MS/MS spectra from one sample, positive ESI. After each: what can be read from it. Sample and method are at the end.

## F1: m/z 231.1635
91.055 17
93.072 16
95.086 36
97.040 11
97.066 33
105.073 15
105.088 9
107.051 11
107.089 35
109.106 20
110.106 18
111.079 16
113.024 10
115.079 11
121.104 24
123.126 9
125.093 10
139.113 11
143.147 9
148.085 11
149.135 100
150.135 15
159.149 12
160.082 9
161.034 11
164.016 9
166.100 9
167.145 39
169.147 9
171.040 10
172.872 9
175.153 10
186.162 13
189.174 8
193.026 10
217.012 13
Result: Low-mass fragments fit 167.145 C11H19O+, 97.066 C6H9O+, 95.086 C7H11+. Retention 377 s.

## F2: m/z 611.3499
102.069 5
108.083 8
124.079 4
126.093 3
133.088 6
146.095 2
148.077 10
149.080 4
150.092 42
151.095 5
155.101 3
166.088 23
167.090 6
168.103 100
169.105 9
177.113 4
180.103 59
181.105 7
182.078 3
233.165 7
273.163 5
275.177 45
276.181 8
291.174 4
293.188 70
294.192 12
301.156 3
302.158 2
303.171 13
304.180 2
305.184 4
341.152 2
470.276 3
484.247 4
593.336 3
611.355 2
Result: Likely formula C33H46N4O7 ([M+H]+, ion C33H47N4O7+). Class: Tetrapyrroles and derivatives. Estimated probability 0.83. Retention 385 s.
Peak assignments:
273.163 C21H21+
233.165 C14H21N2O+
180.103 C10H14NO2+
168.103 C9H14NO2+
166.088 C9H12NO2+
150.092 C9H12NO+
148.077 C9H10NO+
108.083 C7H10N+

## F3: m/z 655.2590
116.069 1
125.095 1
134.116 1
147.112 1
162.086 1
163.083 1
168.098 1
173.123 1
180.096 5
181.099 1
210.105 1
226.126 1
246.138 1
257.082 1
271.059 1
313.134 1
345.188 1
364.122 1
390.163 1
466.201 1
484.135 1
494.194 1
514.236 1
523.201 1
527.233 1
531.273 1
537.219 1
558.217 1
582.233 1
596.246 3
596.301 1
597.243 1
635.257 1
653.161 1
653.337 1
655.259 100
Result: Neutral losses: HF to 635.257, C2H8NO4P to 514.236. Low-mass fragments fit 134.116 C6H16NO2+, 116.069 C5H10NO2+. Retention 417 s.

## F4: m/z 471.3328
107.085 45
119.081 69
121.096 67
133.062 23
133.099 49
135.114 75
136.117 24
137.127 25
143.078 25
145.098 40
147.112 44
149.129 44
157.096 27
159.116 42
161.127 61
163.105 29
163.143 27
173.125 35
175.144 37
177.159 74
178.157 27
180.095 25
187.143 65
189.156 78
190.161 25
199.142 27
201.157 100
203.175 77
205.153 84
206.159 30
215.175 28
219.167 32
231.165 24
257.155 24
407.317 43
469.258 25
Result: Best ion formula, uncertain: C27H43N4O3+. Estimated probability 0.57. Retention 417 s.
Peak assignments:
407.317 C26H39N4+ (CH2O2 + H2O lost)
257.155 C17H21O2+
215.175 C11H23N2O2+
205.153 C9H21N2O3+
203.175 C10H23N2O2+
199.142 C10H19N2O2+
187.143 C9H19N2O2+
178.157 C7H20N3O2+
177.159 C8H21N2O2+
175.144 C8H19N2O2+
163.143 C7H19N2O2+
161.127 C7H17N2O2+
159.116 C12H15+
157.096 C7H13N2O2+
149.129 C6H17N2O2+
147.112 C6H15N2O2+
145.098 C6H13N2O2+
135.114 C5H15N2O2+
133.099 C5H13N2O2+
133.062 C4H9N2O3+
121.096 C4H13N2O2+
119.081 C4H11N2O2+
107.085 C8H11+

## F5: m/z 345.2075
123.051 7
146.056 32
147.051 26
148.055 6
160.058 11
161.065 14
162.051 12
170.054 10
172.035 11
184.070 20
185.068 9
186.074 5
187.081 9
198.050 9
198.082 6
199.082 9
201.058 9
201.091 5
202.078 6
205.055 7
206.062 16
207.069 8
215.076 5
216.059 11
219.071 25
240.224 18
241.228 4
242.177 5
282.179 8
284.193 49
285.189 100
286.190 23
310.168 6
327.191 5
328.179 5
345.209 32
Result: Neutral losses: C2H4O2 to 285.189. Low-mass fragments fit 170.054 C6H8N3O3+. Retention 436 s.

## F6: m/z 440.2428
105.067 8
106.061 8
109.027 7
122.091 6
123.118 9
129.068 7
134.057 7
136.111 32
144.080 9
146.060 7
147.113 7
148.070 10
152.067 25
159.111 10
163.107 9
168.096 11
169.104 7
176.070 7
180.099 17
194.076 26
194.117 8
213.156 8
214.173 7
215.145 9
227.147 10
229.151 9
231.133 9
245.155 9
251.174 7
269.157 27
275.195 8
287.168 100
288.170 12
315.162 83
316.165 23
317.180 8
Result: Low-mass fragments fit 123.118 C9H15+. Ranked ion formulas (unconfirmed): C18H38N3O7S+ (94% of fragment height). Retention 440 s.

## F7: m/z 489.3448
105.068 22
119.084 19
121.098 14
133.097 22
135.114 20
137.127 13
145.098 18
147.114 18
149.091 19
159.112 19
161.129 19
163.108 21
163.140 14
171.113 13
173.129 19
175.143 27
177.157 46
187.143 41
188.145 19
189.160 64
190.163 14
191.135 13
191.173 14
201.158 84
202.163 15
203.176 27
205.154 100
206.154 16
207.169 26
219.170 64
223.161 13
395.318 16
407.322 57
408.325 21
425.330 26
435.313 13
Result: Neutral losses: 3 H2O to 435.313, CH2O2 + H2O to 425.330. Retention 452 s.

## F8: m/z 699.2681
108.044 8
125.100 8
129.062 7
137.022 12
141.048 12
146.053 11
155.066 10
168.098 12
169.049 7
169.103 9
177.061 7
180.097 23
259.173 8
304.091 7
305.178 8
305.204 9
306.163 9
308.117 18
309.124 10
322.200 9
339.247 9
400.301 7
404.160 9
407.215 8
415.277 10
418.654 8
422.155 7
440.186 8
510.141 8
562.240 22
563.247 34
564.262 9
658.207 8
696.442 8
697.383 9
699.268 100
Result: Unassigned. Retention 464 s.

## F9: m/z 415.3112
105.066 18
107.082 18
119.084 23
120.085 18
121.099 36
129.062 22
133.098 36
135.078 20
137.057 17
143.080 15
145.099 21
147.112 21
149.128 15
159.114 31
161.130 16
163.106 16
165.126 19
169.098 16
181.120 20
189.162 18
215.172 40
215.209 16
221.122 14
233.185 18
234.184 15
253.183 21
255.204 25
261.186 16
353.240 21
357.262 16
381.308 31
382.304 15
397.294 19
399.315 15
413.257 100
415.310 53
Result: Low-mass fragments fit 163.106 C6H15N2O3+. Retention 480 s.

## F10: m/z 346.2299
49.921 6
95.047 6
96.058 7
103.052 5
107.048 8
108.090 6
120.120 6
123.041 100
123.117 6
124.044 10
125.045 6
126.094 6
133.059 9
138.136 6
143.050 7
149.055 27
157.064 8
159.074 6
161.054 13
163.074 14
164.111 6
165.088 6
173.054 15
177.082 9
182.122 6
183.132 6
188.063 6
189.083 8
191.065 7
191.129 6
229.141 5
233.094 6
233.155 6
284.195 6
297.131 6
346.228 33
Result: Low-mass fragments fit 173.054 C6H9N2O4+. Retention 497 s.

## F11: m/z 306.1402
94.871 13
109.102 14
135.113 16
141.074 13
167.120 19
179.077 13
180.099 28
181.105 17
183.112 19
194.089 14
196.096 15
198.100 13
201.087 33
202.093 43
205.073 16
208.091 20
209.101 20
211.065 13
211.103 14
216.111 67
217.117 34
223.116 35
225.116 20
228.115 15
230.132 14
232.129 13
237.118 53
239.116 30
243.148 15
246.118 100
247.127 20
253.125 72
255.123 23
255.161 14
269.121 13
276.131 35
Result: Neutral losses: CH2O to 276.131, C2H4O2 to 246.118. Low-mass fragments fit 109.102 C8H13+. Retention 516 s.

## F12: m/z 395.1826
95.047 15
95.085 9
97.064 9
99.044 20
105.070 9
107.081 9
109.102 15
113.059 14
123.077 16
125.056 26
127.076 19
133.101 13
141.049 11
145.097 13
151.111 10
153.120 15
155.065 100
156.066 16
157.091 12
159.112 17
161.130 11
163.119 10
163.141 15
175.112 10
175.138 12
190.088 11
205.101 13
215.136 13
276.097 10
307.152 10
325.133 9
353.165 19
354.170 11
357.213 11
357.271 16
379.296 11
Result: Best ion formula, uncertain: C22H28NaO5+. Another ion of the same compound would help confirm this. Some main peaks are unassigned, so the spectrum may be mixed. Retention 522 s.

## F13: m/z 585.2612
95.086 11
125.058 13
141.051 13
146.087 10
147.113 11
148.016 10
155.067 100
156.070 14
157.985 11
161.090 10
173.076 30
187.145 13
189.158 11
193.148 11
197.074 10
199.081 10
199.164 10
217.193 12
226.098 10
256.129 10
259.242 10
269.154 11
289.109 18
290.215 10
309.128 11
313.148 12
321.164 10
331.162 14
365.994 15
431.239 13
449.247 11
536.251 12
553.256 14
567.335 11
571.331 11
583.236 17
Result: Low-mass fragments fit 95.086 C7H11+. Retention 529 s.

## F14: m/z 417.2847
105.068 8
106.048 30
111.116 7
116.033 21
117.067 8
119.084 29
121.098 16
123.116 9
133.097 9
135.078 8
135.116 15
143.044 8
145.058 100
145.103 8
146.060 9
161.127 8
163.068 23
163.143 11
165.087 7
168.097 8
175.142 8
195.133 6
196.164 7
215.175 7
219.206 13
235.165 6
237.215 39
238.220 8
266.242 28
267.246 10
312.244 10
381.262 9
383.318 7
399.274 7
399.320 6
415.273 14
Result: Low-mass fragments fit 163.143 C7H19N2O2+, 116.033 C4H6NO3+, 111.116 C8H15+, 106.048 C3H8NO3+. Retention 531 s.

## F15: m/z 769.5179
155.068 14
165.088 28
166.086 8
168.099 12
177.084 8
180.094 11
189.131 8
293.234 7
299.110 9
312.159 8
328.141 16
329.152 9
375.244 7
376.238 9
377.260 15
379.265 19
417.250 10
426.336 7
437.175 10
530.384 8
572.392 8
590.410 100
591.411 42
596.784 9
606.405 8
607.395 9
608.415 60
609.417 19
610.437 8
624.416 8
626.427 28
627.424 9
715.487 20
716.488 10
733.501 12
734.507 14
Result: Neutral losses: 2 H2O to 733.501, 3 H2O to 715.487. Retention 537 s.

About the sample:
Organism: Homo sapiens
MS platform: maXis
Study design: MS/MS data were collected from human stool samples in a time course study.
Material: stool
Method: maXis instrument, MS/MS
Data set: Human Stool Study from Human Stool
Accession: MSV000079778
